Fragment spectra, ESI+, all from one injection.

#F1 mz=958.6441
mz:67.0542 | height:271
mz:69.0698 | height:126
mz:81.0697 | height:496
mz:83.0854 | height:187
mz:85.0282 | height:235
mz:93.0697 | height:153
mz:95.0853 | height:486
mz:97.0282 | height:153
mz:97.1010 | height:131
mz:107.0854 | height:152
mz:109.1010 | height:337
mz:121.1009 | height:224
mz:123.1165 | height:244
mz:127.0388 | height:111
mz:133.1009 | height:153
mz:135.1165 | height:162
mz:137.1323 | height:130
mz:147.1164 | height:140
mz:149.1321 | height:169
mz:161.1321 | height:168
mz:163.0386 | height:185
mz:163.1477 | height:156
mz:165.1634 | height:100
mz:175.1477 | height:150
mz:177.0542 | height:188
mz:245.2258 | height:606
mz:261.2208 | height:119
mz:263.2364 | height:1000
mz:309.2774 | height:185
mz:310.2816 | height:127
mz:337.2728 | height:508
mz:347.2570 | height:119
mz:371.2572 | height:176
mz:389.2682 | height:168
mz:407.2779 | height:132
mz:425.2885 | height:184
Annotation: By mass alone: 165.1634 C12H21+, 163.1477 C12H19+, 161.1321 C12H17+, 149.1321 C11H17+, 147.1164 C11H15+, 137.1323 C10H17+, 135.1165 C10H15+, 133.1009 C10H13+, 127.0388 C6H7O3+, 123.1165 C9H15+, 121.1009 C9H13+, 109.1010 C8H13+, 107.0854 C8H11+, 97.1010 C7H13+, 97.0282 C5H5O2+, 95.0853 C7H11+, 93.0697 C7H9+, 85.0282 C4H5O2+, 83.0854 C6H11+, 81.0697 C6H9+, 69.0698 C5H9+, 67.0542 C5H7+. Observed at 557 s.

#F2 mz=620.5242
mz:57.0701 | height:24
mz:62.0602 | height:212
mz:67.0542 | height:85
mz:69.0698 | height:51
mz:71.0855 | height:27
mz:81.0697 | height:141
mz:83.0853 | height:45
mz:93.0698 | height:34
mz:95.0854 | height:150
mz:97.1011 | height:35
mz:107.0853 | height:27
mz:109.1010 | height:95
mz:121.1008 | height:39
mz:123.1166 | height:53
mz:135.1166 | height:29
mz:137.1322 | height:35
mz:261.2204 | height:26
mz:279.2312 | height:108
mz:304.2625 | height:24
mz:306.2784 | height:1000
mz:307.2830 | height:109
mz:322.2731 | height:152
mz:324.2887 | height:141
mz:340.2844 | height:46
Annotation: C38H70NO5+; most likely C38H69NO5 as [M+H]+. No structure assigned. Observed at 557 s.
Peak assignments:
340.2844 = C20H38NO3+
324.2887 = C20H38NO2+
322.2731 = C20H36NO2+
306.2784 = C20H36NO+
279.2312 = C18H31O2+
123.1166 = C9H15+
109.1010 = C8H13+
95.0854 = C7H11+
83.0853 = C6H11+
81.0697 = C6H9+
69.0698 = C5H9+
67.0542 = C5H7+
62.0602 = C2H8NO+

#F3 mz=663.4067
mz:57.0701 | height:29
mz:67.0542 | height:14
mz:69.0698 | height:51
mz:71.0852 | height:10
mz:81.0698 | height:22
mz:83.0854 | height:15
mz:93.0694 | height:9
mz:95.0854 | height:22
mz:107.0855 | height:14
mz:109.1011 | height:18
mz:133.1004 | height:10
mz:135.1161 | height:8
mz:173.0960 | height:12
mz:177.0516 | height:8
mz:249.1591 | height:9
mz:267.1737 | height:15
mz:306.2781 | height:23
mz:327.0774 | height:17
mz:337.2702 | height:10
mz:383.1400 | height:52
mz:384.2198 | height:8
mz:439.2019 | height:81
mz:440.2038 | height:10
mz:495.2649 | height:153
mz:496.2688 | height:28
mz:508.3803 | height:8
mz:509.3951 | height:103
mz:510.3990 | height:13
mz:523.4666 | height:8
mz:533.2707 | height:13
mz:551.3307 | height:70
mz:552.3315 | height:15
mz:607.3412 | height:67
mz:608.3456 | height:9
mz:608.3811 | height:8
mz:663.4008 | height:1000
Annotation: By mass alone: 135.1161 C10H15+, 109.1011 C8H13+, 107.0855 C8H11+, 95.0854 C7H11+, 93.0694 C7H9+, 83.0854 C6H11+, 81.0698 C6H9+, 71.0852 C5H11+, 69.0698 C5H9+, 67.0542 C5H7+, 57.0701 C4H9+. Observed at 558 s.

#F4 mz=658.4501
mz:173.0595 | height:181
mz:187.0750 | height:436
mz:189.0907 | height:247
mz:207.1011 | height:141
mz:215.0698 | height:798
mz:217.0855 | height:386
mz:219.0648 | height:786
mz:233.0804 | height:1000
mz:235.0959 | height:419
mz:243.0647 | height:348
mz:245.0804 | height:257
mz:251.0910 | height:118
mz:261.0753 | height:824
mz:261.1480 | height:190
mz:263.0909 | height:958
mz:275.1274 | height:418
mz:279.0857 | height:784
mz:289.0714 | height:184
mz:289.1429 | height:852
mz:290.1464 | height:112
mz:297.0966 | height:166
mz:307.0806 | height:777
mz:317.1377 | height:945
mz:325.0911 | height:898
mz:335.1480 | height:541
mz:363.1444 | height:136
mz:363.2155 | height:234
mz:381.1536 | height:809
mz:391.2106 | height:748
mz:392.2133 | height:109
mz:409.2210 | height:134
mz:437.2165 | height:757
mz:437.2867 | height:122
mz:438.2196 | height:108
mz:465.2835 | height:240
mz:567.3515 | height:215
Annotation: Tentative composition C35H64NO10+. Observed at 558 s.
Peak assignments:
335.1480 = C18H23O6+
325.0911 = C15H17O8+
317.1377 = C18H21O5+
307.0806 = C15H15O7+
297.0966 = C14H17O7+
289.1429 = C17H21O4+
279.0857 = C14H15O6+
275.1274 = C16H19O4+
263.0909 = C14H15O5+
261.1480 = C16H21O3+
261.0753 = C14H13O5+
251.0910 = C13H15O5+
245.0804 = C14H13O4+
243.0647 = C14H11O4+
235.0959 = C13H15O4+
233.0804 = C13H13O4+
219.0648 = C12H11O4+
217.0855 = C13H13O3+
215.0698 = C13H11O3+
207.1011 = C12H15O3+
189.0907 = C12H13O2+
187.0750 = C12H11O2+
173.0595 = C11H9O2+

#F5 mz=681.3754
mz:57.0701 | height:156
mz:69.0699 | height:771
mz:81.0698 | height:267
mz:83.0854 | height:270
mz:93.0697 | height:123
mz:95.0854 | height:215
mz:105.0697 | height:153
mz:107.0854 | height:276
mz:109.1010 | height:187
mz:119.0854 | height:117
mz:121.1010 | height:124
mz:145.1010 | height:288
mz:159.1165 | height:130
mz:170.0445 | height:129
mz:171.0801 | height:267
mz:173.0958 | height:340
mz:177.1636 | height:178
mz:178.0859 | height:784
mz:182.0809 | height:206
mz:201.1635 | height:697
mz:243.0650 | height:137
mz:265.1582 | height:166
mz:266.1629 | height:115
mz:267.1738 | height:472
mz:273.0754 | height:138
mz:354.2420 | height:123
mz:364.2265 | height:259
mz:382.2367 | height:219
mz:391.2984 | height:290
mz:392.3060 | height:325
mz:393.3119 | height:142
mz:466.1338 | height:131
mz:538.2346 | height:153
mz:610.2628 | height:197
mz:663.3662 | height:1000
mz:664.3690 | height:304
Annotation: Neutral losses: H2O to 663.3662. By mass alone: 170.0445 C7H8NO4+, 159.1165 C12H15+, 145.1010 C11H13+, 121.1010 C9H13+, 119.0854 C9H11+, 109.1010 C8H13+, 107.0854 C8H11+, 105.0697 C8H9+, 95.0854 C7H11+, 93.0697 C7H9+, 83.0854 C6H11+, 81.0698 C6H9+, 69.0699 C5H9+, 57.0701 C4H9+. Observed at 558 s.

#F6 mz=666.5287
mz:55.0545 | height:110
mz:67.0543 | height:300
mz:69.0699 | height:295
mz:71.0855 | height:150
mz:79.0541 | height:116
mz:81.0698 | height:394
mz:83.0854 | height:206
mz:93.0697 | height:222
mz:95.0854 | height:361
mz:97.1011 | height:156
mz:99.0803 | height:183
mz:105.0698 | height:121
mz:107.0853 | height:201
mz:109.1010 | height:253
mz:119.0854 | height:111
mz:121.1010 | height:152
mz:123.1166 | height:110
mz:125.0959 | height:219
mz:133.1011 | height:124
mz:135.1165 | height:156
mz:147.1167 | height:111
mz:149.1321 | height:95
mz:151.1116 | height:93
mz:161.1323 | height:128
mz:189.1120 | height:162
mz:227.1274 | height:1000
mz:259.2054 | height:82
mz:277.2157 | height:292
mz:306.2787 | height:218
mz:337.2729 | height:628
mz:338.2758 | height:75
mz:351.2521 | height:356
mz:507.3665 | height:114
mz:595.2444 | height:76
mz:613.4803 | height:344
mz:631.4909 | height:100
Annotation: Tentative composition C39H72NO7+. This ion alone may not settle the call. Observed at 559 s.
Peak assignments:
631.4909 = C39H67O6+
613.4803 = C39H65O5+
507.3665 = C30H51O6+
351.2521 = C21H35O4+
337.2729 = C21H37O3+
306.2787 = C20H36NO+
277.2157 = C18H29O2+
259.2054 = C18H27O+
227.1274 = C12H19O4+
189.1120 = C9H17O4+
161.1323 = C12H17+
151.1116 = C10H15O+
149.1321 = C11H17+
147.1167 = C11H15+
135.1165 = C10H15+
133.1011 = C10H13+
125.0959 = C8H13O+
123.1166 = C9H15+
121.1010 = C9H13+
119.0854 = C9H11+
109.1010 = C8H13+
107.0853 = C8H11+
105.0698 = C8H9+
99.0803 = C6H11O+
97.1011 = C7H13+
95.0854 = C7H11+
93.0697 = C7H9+
83.0854 = C6H11+
81.0698 = C6H9+
79.0541 = C6H7+
71.0855 = C5H11+
69.0699 = C5H9+
67.0543 = C5H7+
55.0545 = C4H7+

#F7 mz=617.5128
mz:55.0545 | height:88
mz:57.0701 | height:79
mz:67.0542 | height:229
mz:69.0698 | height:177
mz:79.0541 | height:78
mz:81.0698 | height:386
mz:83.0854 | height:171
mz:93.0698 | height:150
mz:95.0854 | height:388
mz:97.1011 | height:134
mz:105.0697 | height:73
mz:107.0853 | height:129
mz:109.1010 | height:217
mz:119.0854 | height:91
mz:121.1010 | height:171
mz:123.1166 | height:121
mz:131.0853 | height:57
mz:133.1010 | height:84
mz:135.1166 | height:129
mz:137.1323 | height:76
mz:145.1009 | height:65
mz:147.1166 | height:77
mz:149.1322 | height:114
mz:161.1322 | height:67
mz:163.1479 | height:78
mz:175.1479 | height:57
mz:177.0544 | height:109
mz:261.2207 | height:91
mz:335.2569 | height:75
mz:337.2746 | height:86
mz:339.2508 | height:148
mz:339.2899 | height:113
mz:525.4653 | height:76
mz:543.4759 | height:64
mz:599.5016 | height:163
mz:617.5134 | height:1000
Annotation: Tentative composition C39H69O5+. Observed at 560 s.
Peak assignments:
617.5134 = C39H69O5+ (precursor)
599.5016 = C39H67O4+
543.4759 = C36H63O3+
525.4653 = C36H61O2+
339.2899 = C21H39O3+
335.2569 = C21H35O3+
261.2207 = C18H29O+
177.0544 = C10H9O3+
175.1479 = C13H19+
163.1479 = C12H19+
161.1322 = C12H17+
149.1322 = C11H17+
147.1166 = C11H15+
145.1009 = C11H13+
137.1323 = C10H17+
135.1166 = C10H15+
133.1010 = C10H13+
131.0853 = C10H11+
123.1166 = C9H15+
121.1010 = C9H13+
119.0854 = C9H11+
109.1010 = C8H13+
107.0853 = C8H11+
105.0697 = C8H9+
97.1011 = C7H13+
95.0854 = C7H11+
93.0698 = C7H9+
83.0854 = C6H11+
81.0698 = C6H9+
79.0541 = C6H7+
69.0698 = C5H9+
67.0542 = C5H7+
57.0701 = C4H9+
55.0545 = C4H7+

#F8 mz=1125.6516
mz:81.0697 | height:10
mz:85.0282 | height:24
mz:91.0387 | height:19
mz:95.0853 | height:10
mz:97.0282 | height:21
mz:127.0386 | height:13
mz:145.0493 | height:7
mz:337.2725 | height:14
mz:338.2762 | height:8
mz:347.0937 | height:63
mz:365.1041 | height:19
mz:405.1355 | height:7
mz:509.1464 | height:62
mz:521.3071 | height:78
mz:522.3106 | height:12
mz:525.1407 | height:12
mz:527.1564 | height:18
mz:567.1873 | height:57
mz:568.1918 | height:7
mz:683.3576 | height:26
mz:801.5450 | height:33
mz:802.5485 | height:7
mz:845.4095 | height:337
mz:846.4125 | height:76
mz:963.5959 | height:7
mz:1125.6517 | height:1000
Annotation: By mass alone: 97.0282 C5H5O2+, 91.0387 C3H7O3+, 85.0282 C4H5O2+. Observed at 560 s.

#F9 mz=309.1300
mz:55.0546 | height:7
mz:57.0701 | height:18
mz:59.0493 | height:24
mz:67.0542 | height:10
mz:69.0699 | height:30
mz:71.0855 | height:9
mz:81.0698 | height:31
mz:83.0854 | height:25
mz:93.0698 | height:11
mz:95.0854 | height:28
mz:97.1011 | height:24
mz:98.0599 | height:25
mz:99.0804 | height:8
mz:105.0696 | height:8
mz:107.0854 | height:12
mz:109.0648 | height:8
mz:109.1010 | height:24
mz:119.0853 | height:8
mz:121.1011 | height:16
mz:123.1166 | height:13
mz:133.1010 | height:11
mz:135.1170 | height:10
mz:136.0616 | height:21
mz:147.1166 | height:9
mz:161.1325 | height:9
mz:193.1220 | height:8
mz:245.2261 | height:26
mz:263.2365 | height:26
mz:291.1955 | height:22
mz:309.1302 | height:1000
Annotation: C14H22NaO6+; most likely C14H22O6 as [M+Na]+. No structure assigned. Observed at 561 s.
Peak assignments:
309.1302 = C14H22NaO6+ (precursor)
193.1220 = C12H17O2+
161.1325 = C12H17+
147.1166 = C11H15+
135.1170 = C10H15+
133.1010 = C10H13+
123.1166 = C9H15+
121.1011 = C9H13+
119.0853 = C9H11+
109.1010 = C8H13+
109.0648 = C7H9O+
107.0854 = C8H11+
105.0696 = C8H9+
99.0804 = C6H11O+
97.1011 = C7H13+
95.0854 = C7H11+
93.0698 = C7H9+
83.0854 = C6H11+
81.0698 = C6H9+
71.0855 = C5H11+
69.0699 = C5H9+
67.0542 = C5H7+
59.0493 = C3H7O+
57.0701 = C4H9+
55.0546 = C4H7+

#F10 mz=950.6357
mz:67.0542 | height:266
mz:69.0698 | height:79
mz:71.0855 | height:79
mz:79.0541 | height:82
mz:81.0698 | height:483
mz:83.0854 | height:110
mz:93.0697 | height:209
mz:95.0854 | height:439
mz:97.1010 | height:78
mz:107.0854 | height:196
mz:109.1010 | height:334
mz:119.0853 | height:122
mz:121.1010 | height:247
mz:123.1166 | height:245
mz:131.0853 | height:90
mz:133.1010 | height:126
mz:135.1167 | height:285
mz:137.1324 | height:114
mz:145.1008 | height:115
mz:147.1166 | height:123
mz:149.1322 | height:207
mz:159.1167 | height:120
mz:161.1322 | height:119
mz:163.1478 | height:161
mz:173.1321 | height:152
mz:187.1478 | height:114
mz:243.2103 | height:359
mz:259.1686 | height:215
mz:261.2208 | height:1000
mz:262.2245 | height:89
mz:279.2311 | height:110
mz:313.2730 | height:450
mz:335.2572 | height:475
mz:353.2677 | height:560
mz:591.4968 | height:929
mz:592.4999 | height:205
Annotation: By mass alone: 173.1321 C13H17+, 163.1478 C12H19+, 161.1322 C12H17+, 159.1167 C12H15+, 149.1322 C11H17+, 147.1166 C11H15+, 145.1008 C11H13+, 137.1324 C10H17+, 135.1167 C10H15+, 133.1010 C10H13+, 131.0853 C10H11+, 123.1166 C9H15+, 121.1010 C9H13+, 119.0853 C9H11+, 109.1010 C8H13+, 107.0854 C8H11+, 97.1010 C7H13+, 95.0854 C7H11+, 93.0697 C7H9+, 83.0854 C6H11+, 81.0698 C6H9+, 79.0541 C6H7+, 71.0855 C5H11+, 69.0698 C5H9+, 67.0542 C5H7+. Observed at 562 s.

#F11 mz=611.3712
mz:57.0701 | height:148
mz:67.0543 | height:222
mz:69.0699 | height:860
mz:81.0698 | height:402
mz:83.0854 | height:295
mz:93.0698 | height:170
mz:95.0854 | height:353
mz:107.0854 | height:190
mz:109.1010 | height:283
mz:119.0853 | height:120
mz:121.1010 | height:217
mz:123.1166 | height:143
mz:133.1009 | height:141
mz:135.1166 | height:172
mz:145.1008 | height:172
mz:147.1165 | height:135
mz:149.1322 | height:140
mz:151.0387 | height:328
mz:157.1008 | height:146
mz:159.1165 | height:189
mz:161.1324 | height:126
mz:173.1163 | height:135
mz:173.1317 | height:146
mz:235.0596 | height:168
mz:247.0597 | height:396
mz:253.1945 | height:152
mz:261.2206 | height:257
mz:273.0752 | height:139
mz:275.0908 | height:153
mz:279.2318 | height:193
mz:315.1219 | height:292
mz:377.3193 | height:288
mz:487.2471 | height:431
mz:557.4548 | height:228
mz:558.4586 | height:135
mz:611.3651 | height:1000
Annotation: Tentative formulas, best first: C40H51O5+, score 0.50. By mass alone: 173.1317 C13H17+, 161.1324 C12H17+, 159.1165 C12H15+, 157.1008 C12H13+, 149.1322 C11H17+, 147.1165 C11H15+, 145.1008 C11H13+, 135.1166 C10H15+, 133.1009 C10H13+, 123.1166 C9H15+, 121.1010 C9H13+, 119.0853 C9H11+, 109.1010 C8H13+, 107.0854 C8H11+, 95.0854 C7H11+, 93.0698 C7H9+, 83.0854 C6H11+, 81.0698 C6H9+, 69.0699 C5H9+, 67.0543 C5H7+, 57.0701 C4H9+. Observed at 563 s.

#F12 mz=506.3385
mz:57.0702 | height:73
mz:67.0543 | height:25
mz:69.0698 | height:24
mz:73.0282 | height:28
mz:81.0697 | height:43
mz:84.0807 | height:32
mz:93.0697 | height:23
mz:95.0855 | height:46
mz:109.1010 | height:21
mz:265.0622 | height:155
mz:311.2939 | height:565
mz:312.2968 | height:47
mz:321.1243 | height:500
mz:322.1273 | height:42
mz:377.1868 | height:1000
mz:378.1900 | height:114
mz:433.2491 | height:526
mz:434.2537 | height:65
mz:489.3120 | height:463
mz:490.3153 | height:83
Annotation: Tentative composition C29H49NO4P+. Observed at 564 s.
Peak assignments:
489.3120 = C29H46O4P+
433.2491 = C25H38O4P+
377.1868 = C21H30O4P+
321.1243 = C17H22O4P+
265.0622 = C13H14O4P+
95.0855 = C7H11+
81.0697 = C6H9+
57.0702 = C4H9+

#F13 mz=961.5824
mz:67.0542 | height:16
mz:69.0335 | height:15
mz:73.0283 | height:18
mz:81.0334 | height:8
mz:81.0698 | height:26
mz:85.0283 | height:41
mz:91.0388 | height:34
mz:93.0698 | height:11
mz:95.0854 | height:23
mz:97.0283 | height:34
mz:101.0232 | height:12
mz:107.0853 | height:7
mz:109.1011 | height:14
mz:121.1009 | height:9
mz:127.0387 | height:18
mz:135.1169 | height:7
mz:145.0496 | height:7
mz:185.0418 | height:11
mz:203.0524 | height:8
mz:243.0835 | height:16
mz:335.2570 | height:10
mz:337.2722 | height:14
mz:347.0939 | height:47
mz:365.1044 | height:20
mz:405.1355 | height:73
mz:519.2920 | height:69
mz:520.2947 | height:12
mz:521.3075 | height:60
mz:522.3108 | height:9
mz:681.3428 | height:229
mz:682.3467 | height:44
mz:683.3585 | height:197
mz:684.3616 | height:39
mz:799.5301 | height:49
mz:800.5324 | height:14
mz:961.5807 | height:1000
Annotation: Tentative composition C48H85N2O17+. This ion alone may not settle the call. Observed at 566 s.
Peak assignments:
961.5807 = C48H85N2O17+ (precursor)
799.5301 = C42H75N2O12+
683.3585 = C30H55N2O15+
681.3428 = C30H53N2O15+
519.2920 = C24H43N2O10+
337.2722 = C21H37O3+
335.2570 = C21H35O3+
127.0387 = C6H7O3+
121.1009 = C9H13+
109.1011 = C8H13+
101.0232 = C4H5O3+
97.0283 = C5H5O2+
95.0854 = C7H11+
93.0698 = C7H9+
91.0388 = C3H7O3+
85.0283 = C4H5O2+
81.0698 = C6H9+
73.0283 = C3H5O2+
69.0335 = C4H5O+
67.0542 = C5H7+

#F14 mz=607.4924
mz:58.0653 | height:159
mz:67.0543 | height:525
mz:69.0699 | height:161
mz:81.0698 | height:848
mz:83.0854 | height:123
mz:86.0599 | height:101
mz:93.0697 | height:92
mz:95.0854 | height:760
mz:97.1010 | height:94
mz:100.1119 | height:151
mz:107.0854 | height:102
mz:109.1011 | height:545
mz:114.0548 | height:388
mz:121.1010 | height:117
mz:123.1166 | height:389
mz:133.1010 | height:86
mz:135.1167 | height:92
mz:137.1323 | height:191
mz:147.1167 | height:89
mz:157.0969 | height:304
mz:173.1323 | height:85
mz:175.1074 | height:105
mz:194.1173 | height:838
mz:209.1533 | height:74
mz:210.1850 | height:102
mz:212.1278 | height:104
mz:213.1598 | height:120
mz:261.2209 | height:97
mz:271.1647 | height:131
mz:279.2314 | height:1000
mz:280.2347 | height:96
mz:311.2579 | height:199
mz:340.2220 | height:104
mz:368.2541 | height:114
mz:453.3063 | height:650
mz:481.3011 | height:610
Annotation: Tentative composition C37H67O6+. Observed at 566 s.
Peak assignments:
368.2541 = C21H36O5+•
311.2579 = C19H35O3+
279.2314 = C18H31O2+
261.2209 = C18H29O+
209.1533 = C13H21O2+
173.1323 = C13H17+
147.1167 = C11H15+
137.1323 = C10H17+
135.1167 = C10H15+
133.1010 = C10H13+
123.1166 = C9H15+
121.1010 = C9H13+
109.1011 = C8H13+
107.0854 = C8H11+
97.1010 = C7H13+
95.0854 = C7H11+
93.0697 = C7H9+
83.0854 = C6H11+
81.0698 = C6H9+
69.0699 = C5H9+
67.0543 = C5H7+

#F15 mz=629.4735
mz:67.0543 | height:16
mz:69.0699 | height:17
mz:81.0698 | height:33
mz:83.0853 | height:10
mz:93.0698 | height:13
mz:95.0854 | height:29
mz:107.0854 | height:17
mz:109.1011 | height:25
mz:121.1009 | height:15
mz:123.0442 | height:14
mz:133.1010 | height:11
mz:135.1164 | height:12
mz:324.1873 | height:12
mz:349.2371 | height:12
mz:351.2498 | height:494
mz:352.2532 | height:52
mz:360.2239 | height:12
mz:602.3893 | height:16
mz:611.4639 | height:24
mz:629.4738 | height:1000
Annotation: Tentative composition C37H66NaO6+. Observed at 567 s.
Peak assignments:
629.4738 = C37H66NaO6+ (precursor)
611.4639 = C37H64NaO5+
351.2498 = C19H36NaO4+
109.1011 = C8H13+
95.0854 = C7H11+
81.0698 = C6H9+

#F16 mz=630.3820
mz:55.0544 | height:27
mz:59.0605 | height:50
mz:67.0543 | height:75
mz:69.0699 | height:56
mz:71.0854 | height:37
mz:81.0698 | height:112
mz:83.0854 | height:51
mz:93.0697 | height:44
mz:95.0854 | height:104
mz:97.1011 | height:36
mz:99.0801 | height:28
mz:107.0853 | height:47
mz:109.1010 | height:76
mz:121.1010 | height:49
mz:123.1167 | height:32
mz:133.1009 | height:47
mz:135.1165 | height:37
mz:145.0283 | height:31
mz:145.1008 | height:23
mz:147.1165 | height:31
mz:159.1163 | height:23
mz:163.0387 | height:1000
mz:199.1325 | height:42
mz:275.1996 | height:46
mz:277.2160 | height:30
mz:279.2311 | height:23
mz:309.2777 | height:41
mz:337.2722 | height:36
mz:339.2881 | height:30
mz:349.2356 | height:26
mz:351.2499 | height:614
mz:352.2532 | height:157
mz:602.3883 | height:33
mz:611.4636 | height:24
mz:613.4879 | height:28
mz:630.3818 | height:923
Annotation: Tentative composition C31H53N5NaO7+. Observed at 567 s.
Peak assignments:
630.3818 = C31H53N5NaO7+ (precursor)
351.2499 = C19H36NaO4+
309.2777 = C20H37O2+
275.1996 = C18H27O2+
199.1325 = C11H19O3+
163.0387 = C9H7O3+
133.1009 = C10H13+
121.1010 = C9H13+
109.1010 = C8H13+
107.0853 = C8H11+
95.0854 = C7H11+
93.0697 = C7H9+
83.0854 = C6H11+
81.0698 = C6H9+
69.0699 = C5H9+
67.0543 = C5H7+
59.0605 = C2H7N2+

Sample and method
Organism: Alternaria
Mass spectrometer: Q Exactive
Sample: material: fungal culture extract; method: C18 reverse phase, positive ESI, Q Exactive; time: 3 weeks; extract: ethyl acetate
Study: Chemical and Genetic Fungal Diversity
Repository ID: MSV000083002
